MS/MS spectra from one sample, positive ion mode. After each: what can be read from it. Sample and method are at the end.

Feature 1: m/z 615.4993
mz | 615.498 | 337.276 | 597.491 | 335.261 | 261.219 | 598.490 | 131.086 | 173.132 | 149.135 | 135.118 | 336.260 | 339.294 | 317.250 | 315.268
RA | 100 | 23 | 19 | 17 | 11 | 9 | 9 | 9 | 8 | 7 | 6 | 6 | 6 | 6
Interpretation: The ion is C39H67O5+. This scan alone may not settle the call. It comes off at 10.5 min.

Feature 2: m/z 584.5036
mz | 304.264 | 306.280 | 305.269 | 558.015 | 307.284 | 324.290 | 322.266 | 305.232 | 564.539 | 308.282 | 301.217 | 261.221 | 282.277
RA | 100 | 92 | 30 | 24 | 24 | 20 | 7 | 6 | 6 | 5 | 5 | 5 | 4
label | C20H34NO+ | C20H36NO+ | - | - | - | C20H38NO2+ | - | - | - | - | C20H29O2+ | C18H29O+ | -
Interpretation: C38H66NO3+; most likely C38H65NO3 as [M+H]+. No structure assigned. Class: Fatty Acyls. It comes off at 11.0 min.
Candidates for C38H65NO3 [M+H]+, with the chance of each: CCC=CCC=CCC=CCCCCCCCC(=O)NCCOC(=O)CCCCCCCC=CCC=CCCCCC (in silico), p=11%; something else, p=89%

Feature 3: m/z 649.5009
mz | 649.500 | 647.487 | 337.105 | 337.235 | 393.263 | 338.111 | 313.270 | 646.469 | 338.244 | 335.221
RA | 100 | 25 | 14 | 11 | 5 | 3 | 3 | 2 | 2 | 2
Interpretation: Best ion formula, uncertain: C37H70NaO7+. This scan alone may not settle the call. It comes off at 10.4 min.

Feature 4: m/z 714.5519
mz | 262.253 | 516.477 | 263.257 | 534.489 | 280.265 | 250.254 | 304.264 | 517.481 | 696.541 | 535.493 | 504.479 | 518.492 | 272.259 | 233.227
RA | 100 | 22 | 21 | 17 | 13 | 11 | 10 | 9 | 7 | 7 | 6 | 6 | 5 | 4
label | C18H32N+ | C34H62NO2+ | - | C34H64NO3+ | C18H34NO+ | C17H32N+ | C20H34NO+ | - | C40H74NO8+ | - | C33H62NO2+ | - | C16H34NO2+ | C17H29+
Interpretation: A weak lead: HexCer 34:2;O3, C40H75NO9, [M+H]+. It comes off at 10.0 min.

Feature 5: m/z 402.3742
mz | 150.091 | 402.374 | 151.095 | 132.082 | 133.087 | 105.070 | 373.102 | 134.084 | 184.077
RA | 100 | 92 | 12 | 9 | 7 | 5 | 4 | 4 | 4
label | C9H12NO+ | C27H48NO+ precursor | - | - | - | C8H9+ | - | - | -
Interpretation: C27H48NO+; most likely C27H47NO as [M+H]+. No structure assigned. It comes off at 10.5 min.
Candidates for C27H47NO [M+H]+, with the chance of each: N-octadecyl-3-phenylpropanamide, CCCCCCCCCCCCCCCCCCNC(=O)CCc1ccccc1, p=18%; CCCCCCCCCCCCCCCCCCNC(=O)c1ccc(CC)cc1 (in silico), p=11%; something else, p=71%

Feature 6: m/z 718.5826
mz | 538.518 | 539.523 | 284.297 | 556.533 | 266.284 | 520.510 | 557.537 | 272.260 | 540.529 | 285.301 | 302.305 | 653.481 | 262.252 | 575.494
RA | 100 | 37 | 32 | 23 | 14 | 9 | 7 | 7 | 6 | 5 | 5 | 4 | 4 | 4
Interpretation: The ion is C40H80NO9+. It comes off at 10.5 min.

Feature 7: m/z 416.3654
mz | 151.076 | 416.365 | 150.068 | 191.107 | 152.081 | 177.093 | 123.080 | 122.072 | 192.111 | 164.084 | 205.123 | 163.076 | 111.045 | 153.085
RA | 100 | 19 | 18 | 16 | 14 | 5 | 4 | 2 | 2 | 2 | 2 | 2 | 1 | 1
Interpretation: Candidate ion formulas, none certain: C24H51NO2P+ (77% of fragment height). It comes off at 10.9 min.

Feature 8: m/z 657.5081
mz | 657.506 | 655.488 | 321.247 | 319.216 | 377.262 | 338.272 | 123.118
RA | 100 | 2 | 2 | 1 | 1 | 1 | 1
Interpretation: The ion is C39H70NaO6+. This scan alone may not settle the call. It comes off at 11.1 min.

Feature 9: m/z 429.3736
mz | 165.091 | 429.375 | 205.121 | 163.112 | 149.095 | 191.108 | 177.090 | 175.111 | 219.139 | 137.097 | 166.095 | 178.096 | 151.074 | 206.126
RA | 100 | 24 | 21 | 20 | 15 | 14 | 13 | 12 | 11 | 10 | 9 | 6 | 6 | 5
label | C10H13O2+ | C29H49O2+ precursor | - | C11H15O+ | - | C12H15O2+ | - | C12H15O+ | C14H19O2+ | C9H13O+ | - | - | - | -
Interpretation: The ion is C29H49O2+. This scan alone may not settle the call. It comes off at 10.6 min.

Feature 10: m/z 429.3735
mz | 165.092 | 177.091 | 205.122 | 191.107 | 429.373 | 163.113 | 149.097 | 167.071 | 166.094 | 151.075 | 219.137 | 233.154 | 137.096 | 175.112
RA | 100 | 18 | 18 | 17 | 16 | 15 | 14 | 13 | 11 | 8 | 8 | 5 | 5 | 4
label | C10H13O2+ | C11H13O2+ | C13H17O2+ | C12H15O2+ | C29H49O2+ precursor | C11H15O+ | C10H13O+ | - | - | C9H11O2+ | - | C15H21O2+ | C9H13O+ | -
Interpretation: Best ion formula, uncertain: C29H49O2+. It comes off at 10.7 min.
Candidates, with the chance of each: Cc1c(C)c2c(c(C)c1O)C=CC(C)(CCCC(C)CCCC(C)CCCC(C)C)O2 as [M+H]+, p=30%; Tocopherylquinone, CC1=C(C)C(=O)C(CCC(C)(O)CCCC(C)CCCC(C)CCCC(C)C)=C(C)C1=O as [M+H-H2O]+, p=7%; something else, p=63%

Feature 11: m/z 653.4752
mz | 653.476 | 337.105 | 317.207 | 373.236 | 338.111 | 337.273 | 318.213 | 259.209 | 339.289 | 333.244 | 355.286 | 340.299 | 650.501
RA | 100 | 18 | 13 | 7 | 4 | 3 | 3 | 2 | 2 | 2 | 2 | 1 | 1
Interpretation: Best ion formula, uncertain: C39H66NaO6+. It comes off at 10.6 min.

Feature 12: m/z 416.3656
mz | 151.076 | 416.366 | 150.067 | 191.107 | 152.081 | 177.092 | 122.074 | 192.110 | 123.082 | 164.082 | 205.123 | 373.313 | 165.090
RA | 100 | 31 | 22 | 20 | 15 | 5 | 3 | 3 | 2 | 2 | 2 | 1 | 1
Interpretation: Candidate ion formulas, none certain: C24H51NO2P+ (74% of fragment height). It comes off at 10.8 min.

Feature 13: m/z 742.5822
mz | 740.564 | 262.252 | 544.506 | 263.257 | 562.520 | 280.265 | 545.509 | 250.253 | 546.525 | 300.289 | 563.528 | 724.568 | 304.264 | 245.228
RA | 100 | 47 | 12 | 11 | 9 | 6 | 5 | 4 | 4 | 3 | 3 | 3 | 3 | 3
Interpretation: The ion is C42H80NO9+. It comes off at 10.5 min.

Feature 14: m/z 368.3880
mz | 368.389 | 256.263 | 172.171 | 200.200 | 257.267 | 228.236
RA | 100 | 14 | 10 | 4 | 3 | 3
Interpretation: The ion is C24H50NO+. This scan alone may not settle the call. It comes off at 10.3 min.

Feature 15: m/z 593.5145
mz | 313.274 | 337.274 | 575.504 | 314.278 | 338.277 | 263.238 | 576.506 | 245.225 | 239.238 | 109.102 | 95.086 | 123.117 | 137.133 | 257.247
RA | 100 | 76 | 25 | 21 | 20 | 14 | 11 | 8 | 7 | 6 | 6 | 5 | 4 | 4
label | C19H37O3+ | C21H37O3+ | C37H67O4+ | - | - | C18H31O+ | - | - | C16H31O+ | C8H13+ | C7H11+ | C9H15+ | C10H17+ | -
Interpretation: Best ion formula, uncertain: C37H69O5+. It comes off at 10.6 min.

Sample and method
Source given for the study: food metagenome
Mass spectrometer: maXis
Sample metadata: extract: ethanol-water (19:1); method: C18 reverse phase UHPLC, ESI positive, Bruker maXis impact HD; material: Granola_bar_NFS; food category: food_source_complex; setting: solid material, frozen
Project: GFOP - Food - Beverage - Data set 1
MassIVE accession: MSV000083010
